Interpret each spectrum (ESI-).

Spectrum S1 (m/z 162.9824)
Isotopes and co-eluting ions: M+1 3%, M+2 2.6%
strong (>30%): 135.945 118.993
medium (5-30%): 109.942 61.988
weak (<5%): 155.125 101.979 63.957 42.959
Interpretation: Tentative composition C3F5O2-. Much of the strong signal is not assigned to this ion. Observed at 617 s. Energy setting: 77.

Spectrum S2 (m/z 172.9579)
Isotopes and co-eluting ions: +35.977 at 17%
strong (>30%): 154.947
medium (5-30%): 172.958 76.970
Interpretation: Likely inorganic or metal-containing ion. (p = 0.80). Observed at 617 s. Energy setting: 77.

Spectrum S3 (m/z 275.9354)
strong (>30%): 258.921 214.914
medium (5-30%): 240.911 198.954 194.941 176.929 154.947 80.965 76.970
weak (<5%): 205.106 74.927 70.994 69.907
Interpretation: Likely inorganic or metal-containing ion. (p = 0.80). Observed at 617 s. Energy setting: 77.

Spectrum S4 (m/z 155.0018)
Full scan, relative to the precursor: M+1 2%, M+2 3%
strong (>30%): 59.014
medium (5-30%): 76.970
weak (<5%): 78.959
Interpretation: Likely inorganic or metal-containing ion. A better scan would help confirm this. (p = 0.78). Observed at 618 s. Energy setting: 77.

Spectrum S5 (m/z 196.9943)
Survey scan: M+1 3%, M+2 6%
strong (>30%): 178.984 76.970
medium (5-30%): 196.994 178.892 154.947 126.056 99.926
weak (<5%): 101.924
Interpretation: Likely inorganic or metal-containing ion. (p = 0.80). Observed at 618 s. Energy setting: 77.

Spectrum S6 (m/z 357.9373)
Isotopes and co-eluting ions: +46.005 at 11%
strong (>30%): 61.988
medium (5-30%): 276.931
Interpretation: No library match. Candidate ion formulas, none certain: C12H6BrFNO6- (score 0.25, explains 74%). Observed at 618 s. Energy setting: 77.

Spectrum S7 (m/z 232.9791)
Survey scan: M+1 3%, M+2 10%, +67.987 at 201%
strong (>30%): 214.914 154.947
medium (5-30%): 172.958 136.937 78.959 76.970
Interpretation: Likely inorganic or metal-containing ion. (p = 0.80). Observed at 618 s. Energy setting: 77.

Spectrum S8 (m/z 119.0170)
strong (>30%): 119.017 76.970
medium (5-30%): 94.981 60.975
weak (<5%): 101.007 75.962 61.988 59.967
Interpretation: Assigned ions: 76.970 CHO2S-, 60.975 CHOS-. Tentative composition C4H7O2S-. Likely class: Sulfonyls. (p = 0.51) The spectrum may be mixed. Observed at 619 s. Energy setting: 77.

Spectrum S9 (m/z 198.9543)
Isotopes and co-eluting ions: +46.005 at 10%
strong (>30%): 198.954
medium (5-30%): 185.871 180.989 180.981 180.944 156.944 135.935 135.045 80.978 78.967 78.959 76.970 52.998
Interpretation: Likely inorganic or metal-containing ion. (p = 0.80). Observed at 619 s. Energy setting: 77.

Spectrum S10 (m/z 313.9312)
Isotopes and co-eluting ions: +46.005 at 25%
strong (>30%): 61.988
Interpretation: Likely inorganic or metal-containing ion. A better scan would help confirm this. (p = 0.78). Observed at 619 s. Energy setting: 77.

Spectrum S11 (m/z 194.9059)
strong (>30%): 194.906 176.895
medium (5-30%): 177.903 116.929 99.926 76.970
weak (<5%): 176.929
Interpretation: Likely inorganic or metal-containing ion. (p = 0.80). Observed at 620 s. Energy setting: 77.

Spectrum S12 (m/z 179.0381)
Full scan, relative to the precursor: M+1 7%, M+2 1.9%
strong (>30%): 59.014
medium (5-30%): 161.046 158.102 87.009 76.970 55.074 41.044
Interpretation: Peaks explained: 87.009 C3H3O3-, 76.970 CHO2S-, 59.014 C2H3O2-. Tentative composition C6H11O4S-. (p = 0.52). Observed at 620 s. Energy setting: 77.

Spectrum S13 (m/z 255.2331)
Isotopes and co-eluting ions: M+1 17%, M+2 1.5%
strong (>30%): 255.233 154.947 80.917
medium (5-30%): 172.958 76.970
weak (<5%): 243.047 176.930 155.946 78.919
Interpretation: Ion formula C16H31O2-; adduct and structure open. Observed at 620 s. Energy setting: 77.

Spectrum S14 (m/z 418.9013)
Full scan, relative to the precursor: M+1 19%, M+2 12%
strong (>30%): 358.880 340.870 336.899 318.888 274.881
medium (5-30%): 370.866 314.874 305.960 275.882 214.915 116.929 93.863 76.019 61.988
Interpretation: Likely inorganic or metal-containing ion. (p = 0.80). Observed at 620 s. Energy setting: 77.

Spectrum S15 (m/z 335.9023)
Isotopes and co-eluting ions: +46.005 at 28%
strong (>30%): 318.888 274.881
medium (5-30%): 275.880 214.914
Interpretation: Likely inorganic or metal-containing ion. (p = 0.80). Observed at 621 s. Energy setting: 77.

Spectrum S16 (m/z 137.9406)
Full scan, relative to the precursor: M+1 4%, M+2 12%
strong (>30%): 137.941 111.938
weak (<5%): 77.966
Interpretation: Likely inorganic or metal-containing ion. A better scan would help confirm this. (p = 0.78). Observed at 621 s. Energy setting: 77.

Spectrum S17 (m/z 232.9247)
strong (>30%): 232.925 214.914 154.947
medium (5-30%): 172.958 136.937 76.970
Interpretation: Likely inorganic or metal-containing ion. (p = 0.80) The spectrum may be mixed. Observed at 621 s. Energy setting: 77.

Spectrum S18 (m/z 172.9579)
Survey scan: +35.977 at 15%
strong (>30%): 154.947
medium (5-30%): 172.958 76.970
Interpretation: Likely inorganic or metal-containing ion. (p = 0.80). Observed at 621 s. Energy setting: 77.

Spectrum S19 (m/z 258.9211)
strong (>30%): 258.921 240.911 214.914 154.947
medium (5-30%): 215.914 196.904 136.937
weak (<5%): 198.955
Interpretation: Likely inorganic or metal-containing ion. (p = 0.80). Observed at 621 s. Energy setting: 77.

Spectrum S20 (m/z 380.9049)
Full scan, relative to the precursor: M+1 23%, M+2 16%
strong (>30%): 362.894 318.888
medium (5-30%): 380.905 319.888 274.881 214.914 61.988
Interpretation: Likely inorganic or metal-containing ion. (p = 0.80). Observed at 621 s. Energy setting: 77.

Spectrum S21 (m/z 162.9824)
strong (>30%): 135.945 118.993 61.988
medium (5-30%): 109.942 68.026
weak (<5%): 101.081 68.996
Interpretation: Assigned ions: 118.993 C2F5-, 68.996 CF3-. Tentative composition C3F5O2-. Much of the strong signal is not assigned to this ion. The spectrum may be mixed. Observed at 622 s. Energy setting: 77.

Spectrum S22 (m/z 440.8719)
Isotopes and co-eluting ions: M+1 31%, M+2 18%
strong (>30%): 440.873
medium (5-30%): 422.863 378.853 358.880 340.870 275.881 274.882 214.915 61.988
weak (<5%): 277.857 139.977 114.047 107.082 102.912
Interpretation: Likely inorganic or metal-containing ion. (p = 0.80). Observed at 622 s. Energy setting: 77.

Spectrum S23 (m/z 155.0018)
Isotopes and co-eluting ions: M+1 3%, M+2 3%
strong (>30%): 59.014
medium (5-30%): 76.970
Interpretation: Likely inorganic or metal-containing ion. A better scan would help confirm this. (p = 0.78). Observed at 622 s. Energy setting: 77.

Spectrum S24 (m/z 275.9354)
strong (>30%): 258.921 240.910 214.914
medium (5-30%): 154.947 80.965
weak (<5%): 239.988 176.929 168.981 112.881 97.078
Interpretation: Likely inorganic or metal-containing ion. (p = 0.80). Observed at 622 s. Energy setting: 77.

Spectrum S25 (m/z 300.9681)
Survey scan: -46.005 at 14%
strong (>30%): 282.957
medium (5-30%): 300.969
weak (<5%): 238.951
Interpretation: Likely inorganic or metal-containing ion. (p = 0.65). Observed at 622 s. Energy setting: 77.

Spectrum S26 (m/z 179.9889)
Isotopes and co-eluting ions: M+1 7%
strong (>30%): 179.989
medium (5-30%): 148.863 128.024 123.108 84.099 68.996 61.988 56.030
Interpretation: Tentative composition C3F6NO-. A better scan would help confirm this. Observed at 623 s. Energy setting: 77.

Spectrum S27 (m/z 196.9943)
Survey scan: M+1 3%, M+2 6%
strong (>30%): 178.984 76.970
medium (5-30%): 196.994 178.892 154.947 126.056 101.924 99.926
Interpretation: Likely inorganic or metal-containing ion. (p = 0.80). Observed at 623 s. Energy setting: 77.

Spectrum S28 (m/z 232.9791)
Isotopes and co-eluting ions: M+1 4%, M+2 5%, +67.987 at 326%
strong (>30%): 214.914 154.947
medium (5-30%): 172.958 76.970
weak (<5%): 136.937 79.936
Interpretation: Likely inorganic or metal-containing ion. (p = 0.80). Observed at 623 s. Energy setting: 77.

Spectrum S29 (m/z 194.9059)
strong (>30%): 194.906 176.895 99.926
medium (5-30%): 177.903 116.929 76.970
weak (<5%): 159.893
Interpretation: Likely inorganic or metal-containing ion. (p = 0.80). Observed at 624 s. Energy setting: 77.

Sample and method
Species: Mus musculus
Instrument: Thermo orbitrap exploris 240
Preparation in this study: Cells extracted with cold methanol containing D8-Phe, chloroform/water partition, 10-kDa filtration of aqueous phase; HILIC (BEH Amide) Vanquish coupled to Orbitrap Exploris 240, negative mode.
Run details: treatment: unlabeled BCAA; genotype: control (empty vector); material: differentiated brown adipocytes; chromatography: HILIC; ACQUITY UPLC BEH Amide (100 × 2.1mm, 1.7um)
Dataset: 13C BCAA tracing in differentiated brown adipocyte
